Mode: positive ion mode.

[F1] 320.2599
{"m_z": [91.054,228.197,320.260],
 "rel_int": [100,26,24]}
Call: C20H34NO2+; most likely C20H34NO2 as [M]+. No structure assigned. Retention 383 s.
Possible structures for C20H34NO2 [M]+ (probability): C[N+](C)(CCCCCCCCCCC(=O)O)Cc1ccccc1 (in silico): 0.20; not listed: 0.80
Peaks: 91.054: C7H7+; 228.197: C13H26NO2+ (C7H8 lost); 320.260: C20H34NO2+ precursor

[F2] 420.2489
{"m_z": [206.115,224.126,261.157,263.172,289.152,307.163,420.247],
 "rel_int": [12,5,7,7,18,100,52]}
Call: C20H35N3NaO5+; most likely C20H35N3O5 as [M+Na]+. No structure assigned. Retention 398 s.
Peaks: 206.115: C10H17NNaO2+; 224.126: C10H19NNaO3+; 261.157: C13H22N2NaO2+; 263.172: C13H24N2NaO2+; 289.152: C14H22N2NaO3+; 307.163: C14H24N2NaO4+; 420.247: C20H35N3NaO5+ precursor

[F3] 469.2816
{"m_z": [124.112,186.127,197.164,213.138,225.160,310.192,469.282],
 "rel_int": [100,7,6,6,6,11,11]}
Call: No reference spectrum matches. Candidate ion formulas, none certain: C26H37N4O4+, score 0.18. Low-mass fragments fit 124.112 C8H14N+. Retention 396 s.

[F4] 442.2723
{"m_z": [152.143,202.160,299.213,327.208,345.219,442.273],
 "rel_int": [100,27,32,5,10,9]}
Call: C25H36N3O4+; most likely C25H35N3O4 as [M+H]+. No structure assigned. Class: Carboxylic acids and derivatives. Retention 383 s.
Peaks: 152.143: C10H18N+; 202.160: C14H20N+; 327.208: C20H27N2O2+; 345.219: C23H27N3+•; 442.273: C25H36N3O4+ precursor

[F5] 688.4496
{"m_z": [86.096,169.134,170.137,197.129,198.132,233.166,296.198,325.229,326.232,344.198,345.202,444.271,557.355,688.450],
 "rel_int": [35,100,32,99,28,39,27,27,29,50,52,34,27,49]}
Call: Ion formula probably C36H59N6O7+. What was isolated is the M+1 isotope of that ion. Retention 379 s.

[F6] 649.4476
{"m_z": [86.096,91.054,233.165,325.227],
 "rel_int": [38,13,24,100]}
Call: Possibly a dimer of the ion at 325.227. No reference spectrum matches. No formula scored well. Low-mass fragments fit 91.054 C7H7+, 86.096 C5H12N+. Often a marker: 86.096 (leucine or isoleucine immonium); isomers are possible. Retention 378 s.

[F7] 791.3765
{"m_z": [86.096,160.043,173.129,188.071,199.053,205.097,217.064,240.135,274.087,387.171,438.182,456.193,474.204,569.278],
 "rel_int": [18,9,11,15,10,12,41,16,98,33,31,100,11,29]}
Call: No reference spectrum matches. No formula scored well. Low-mass fragments fit 173.129 C8H17N2O2+, 86.096 C5H12N+. Often a marker: 86.096 (leucine or isoleucine immonium); isomers are possible. Retention 395 s.

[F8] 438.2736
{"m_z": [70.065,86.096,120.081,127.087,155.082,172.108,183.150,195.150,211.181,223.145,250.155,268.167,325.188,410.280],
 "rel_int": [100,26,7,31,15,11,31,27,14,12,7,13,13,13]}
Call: Ion formula probably C21H36N5O5+. Retention 383 s.
Peaks: 70.065: C4H8N+; 86.096: C5H12N+; 120.081: C8H10N+; 127.087: C6H11N2O+; 155.082: C7H11N2O2+; 172.108: C7H14N3O2+; 183.150: C10H19N2O+; 195.150: C11H19N2O+; 211.181: C12H23N2O+; 223.145: C12H19N2O2+; 250.155: C13H20N3O2+

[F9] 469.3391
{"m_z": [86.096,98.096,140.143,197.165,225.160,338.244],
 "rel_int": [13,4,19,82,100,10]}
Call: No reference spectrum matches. Candidate ion formulas, none certain: C24H45N4O5+, score 0.32. Low-mass fragments fit 140.143 C9H18N+, 86.096 C5H12N+. Retention 390 s.

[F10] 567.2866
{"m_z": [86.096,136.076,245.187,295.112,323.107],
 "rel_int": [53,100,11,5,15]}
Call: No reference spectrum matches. Candidate ion formulas, none certain: C35H39N2O5+, score 0.29. Low-mass fragments fit 136.076 C8H10NO+, 86.096 C5H12N+. Often a marker: 136.076 (tyrosine immonium), 86.096 (leucine or isoleucine immonium); isomers are possible. Retention 399 s.

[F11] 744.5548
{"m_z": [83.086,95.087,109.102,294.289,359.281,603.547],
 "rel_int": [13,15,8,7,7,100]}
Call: Ion formula probably C41H79NO8P+. Class: Glycerophospholipids. Retention 394 s.
Peaks: 83.086: C6H11+; 603.547: C36H76O4P+

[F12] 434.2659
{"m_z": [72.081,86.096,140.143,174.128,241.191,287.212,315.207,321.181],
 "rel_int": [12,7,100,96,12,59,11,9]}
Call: C23H36N3O5+; most likely C23H35N3O5 as [M+H]+. No structure assigned. Class: Carboxylic acids and derivatives. Retention 394 s.
Peaks: 72.081: C4H10N+; 86.096: C5H12N+; 140.143: C9H18N+; 174.128: C12H16N+; 241.191: C13H25N2O2+; 287.212: C18H27N2O+; 315.207: C19H27N2O2+; 321.181: C17H25N2O4+

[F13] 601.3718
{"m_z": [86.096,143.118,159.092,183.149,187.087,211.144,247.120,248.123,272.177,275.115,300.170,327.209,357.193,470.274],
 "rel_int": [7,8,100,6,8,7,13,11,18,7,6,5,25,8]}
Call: Ion formula probably C31H49N6O6+. Retention 379 s.
Peaks: 86.096: C5H12N+; 143.118: C7H15N2O+; 159.092: C10H11N2+; 183.149: C10H19N2O+; 187.087: C11H11N2O+; 211.144: C11H19N2O2+; 247.120: C12H15N4O2+; 272.177: C18H24O2+•; 275.115: C13H15N4O3+; 300.170: C17H22N3O2+; 357.193: C19H25N4O3+; 470.274: C25H36N5O4+

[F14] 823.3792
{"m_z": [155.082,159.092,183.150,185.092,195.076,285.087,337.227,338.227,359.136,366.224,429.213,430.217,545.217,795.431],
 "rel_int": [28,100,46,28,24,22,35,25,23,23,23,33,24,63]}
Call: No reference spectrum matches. No formula scored well. Low-mass fragments fit 159.092 C10H11N2+, 155.082 C7H11N2O2+. Often a marker: 159.092 (tryptophan immonium); isomers are possible. Retention 397 s.

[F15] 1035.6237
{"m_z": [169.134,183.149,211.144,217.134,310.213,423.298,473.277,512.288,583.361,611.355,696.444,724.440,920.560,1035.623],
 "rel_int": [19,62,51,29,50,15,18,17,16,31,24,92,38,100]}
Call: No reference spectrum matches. No formula scored well. Low-mass fragments fit 169.134 C9H17N2O+. Retention 398 s.

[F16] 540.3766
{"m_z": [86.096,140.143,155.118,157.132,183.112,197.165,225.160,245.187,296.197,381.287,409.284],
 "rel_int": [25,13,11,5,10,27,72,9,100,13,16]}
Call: C27H50N5O6+; most likely C27H49N5O6 as [M+H]+. No structure assigned. Retention 400 s.
Peaks: 86.096: C5H12N+; 140.143: C9H18N+; 155.118: C8H15N2O+; 183.112: C9H15N2O2+; 197.165: C11H21N2O+; 225.160: C12H21N2O2+; 245.187: C12H25N2O3+; 296.197: C15H26N3O3+; 381.287: C20H37N4O3+

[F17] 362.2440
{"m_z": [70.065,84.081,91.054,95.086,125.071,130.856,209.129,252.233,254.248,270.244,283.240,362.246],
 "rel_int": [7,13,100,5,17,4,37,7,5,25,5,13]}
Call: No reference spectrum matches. Candidate ion formulas, none certain: C20H32N3O3+, score 0.86. Top candidate: [M+H]+ of C20H31N3O3. If C20H32N3O3+: assigned ions: 252.233 C16H30NO+, 209.129 C11H17N2O2+, 125.071 C6H9N2O+, 95.086 C7H11+, 91.054 C7H7+, 84.081 C5H10N+, 70.065 C4H8N+. Retention 390 s.

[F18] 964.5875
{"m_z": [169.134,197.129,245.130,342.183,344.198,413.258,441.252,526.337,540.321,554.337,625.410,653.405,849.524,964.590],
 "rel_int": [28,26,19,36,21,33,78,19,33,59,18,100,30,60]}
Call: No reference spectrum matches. No formula scored well. Low-mass fragments fit 169.134 C9H17N2O+. Retention 381 s.

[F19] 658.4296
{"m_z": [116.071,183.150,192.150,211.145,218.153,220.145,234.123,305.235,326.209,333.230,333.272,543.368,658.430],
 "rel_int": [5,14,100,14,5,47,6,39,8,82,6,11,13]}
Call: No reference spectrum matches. Candidate ion formulas, none certain: C33H60N3O10+, score 0.16. Low-mass fragments fit 116.071 C5H10NO2+. Retention 394 s.

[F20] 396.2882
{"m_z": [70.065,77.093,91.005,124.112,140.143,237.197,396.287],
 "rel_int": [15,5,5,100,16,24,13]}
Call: C21H38N3O4+; most likely C21H37N3O4 as [M+H]+. No structure assigned. Retention 383 s.
Peaks: 70.065: C4H8N+; 124.112: C8H14N+; 140.143: C9H18N+; 237.197: C14H25N2O+; 396.287: C21H38N3O4+ precursor

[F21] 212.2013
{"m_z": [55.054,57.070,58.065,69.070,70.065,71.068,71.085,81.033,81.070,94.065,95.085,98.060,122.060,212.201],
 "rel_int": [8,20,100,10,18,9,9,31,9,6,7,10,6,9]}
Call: C13H26NO+; most likely C13H25NO as [M+H]+. No structure assigned. Retention 392 s.
Possible structures for C13H25NO [M+H]+ (probability): N-ethenyl-N-methyldecanamide, C=CN(C)C(=O)CCCCCCCCC: 0.04; N-cyclopropyldecanamide, CCCCCCCCCC(=O)NC1CC1: 0.04; N-prop-2-enyldecanamide, C=CCNC(=O)CCCCCCCCC: 0.03; not listed: 0.89
Peaks: 55.054: C4H7+; 57.070: C4H9+; 58.065: C3H8N+; 69.070: C5H9+; 70.065: C4H8N+; 71.085: C5H11+; 81.033: C5H5O+; 81.070: C6H9+; 94.065: C6H8N+; 95.085: C7H11+; 98.060: C5H8NO+; 212.201: C13H26NO+ precursor

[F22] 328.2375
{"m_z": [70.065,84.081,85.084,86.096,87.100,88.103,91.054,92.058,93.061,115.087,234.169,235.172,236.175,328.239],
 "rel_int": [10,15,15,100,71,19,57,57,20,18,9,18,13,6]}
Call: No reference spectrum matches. No formula scored well. Low-mass fragments fit 115.087 C5H11N2O+, 91.054 C7H7+, 86.096 C5H12N+, 84.081 C5H10N+, 70.065 C4H8N+. Often a marker: 91.054 (benzyl or tropylium), 86.096 (leucine or isoleucine immonium); isomers are possible. Retention 379 s.

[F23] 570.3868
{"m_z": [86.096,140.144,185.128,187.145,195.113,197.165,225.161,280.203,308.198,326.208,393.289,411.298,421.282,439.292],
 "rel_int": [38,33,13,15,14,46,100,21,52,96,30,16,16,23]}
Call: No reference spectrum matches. No formula scored well. Low-mass fragments fit 140.144 C9H18N+, 86.096 C5H12N+. Often a marker: 86.096 (leucine or isoleucine immonium); isomers are possible. Retention 386 s.

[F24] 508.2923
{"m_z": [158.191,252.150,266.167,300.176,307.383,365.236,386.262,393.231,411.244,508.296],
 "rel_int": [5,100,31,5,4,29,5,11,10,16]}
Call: [M+H]+ of C27H41NO8; a weak lead is CC(=O)OC(C)C=CC(=O)NC1CC(C)C(CC=C(C)C=CC2OC(C)(O)CC3(CO3)C2O)OC1C or something close to it. This scan alone may not settle the call. Retention 396 s.
Peaks: 252.150: C18H20O+•; 266.167: C19H22O+•; 365.236: C24H31NO2+•; 393.231: C25H31NO3+•; 508.296: C27H42NO8+ precursor

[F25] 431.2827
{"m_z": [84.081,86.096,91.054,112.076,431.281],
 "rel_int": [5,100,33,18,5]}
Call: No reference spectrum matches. No formula scored well. Low-mass fragments fit 112.076 C6H10NO+, 91.054 C7H7+, 86.096 C5H12N+. Often a marker: 91.054 (benzyl or tropylium), 86.096 (leucine or isoleucine immonium); isomers are possible. Retention 383 s.

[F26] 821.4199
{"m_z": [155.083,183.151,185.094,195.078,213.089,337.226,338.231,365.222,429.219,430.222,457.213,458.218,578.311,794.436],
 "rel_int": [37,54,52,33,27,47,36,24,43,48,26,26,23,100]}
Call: C41H57N8O10+; most likely C41H56N8O10 as [M+H]+. No structure assigned. Class: Carboxylic acids and derivatives. Retention 396 s.
Peaks: 213.089: C10H9N6+; 338.231: C15H28N7O2+; 365.222: C23H29N2O2+

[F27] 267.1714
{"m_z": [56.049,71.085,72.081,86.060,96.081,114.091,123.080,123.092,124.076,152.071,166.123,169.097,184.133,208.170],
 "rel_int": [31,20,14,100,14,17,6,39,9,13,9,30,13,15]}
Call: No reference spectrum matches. Candidate ion formulas, none certain: C14H23N2O3+, score 0.39. Low-mass fragments fit 169.097 C8H13N2O2+, 166.123 C10H16NO+, 152.071 C8H10NO2+, 124.076 C7H10NO+, 123.092 C7H11N2+, 114.091 C6H12NO+, 96.081 C6H10N+, 86.060 C4H8NO+, 72.081 C4H10N+, 71.085 C5H11+, 56.049 C3H6N+. Retention 399 s.

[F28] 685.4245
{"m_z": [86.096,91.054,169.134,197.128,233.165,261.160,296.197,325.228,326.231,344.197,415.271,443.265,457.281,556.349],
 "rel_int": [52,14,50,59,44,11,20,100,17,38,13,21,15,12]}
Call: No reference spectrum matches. No formula scored well. Low-mass fragments fit 169.134 C9H17N2O+, 91.054 C7H7+, 86.096 C5H12N+. Often a marker: 86.096 (leucine or isoleucine immonium); isomers are possible. Retention 379 s.

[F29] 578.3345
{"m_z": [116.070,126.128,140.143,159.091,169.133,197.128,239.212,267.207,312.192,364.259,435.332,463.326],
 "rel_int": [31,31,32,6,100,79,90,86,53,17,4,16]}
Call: Ion formula probably C32H44N5O5+. Retention 387 s.
Peaks: 116.070: C5H10NO2+; 126.128: C8H16N+; 140.143: C9H18N+; 159.091: C10H11N2+; 169.133: C9H17N2O+; 197.128: C10H17N2O2+; 239.212: C14H27N2O+; 267.207: C15H27N2O2+; 312.192: C15H26N3O4+; 364.259: C20H34N3O3+

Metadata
Sample origin: Burkholderia
Mass spectrometer: Orbitrap ID-X
Method: Orbitrap ID-X LC-MS/MS
Medium: M20
Extract: butanol
Title: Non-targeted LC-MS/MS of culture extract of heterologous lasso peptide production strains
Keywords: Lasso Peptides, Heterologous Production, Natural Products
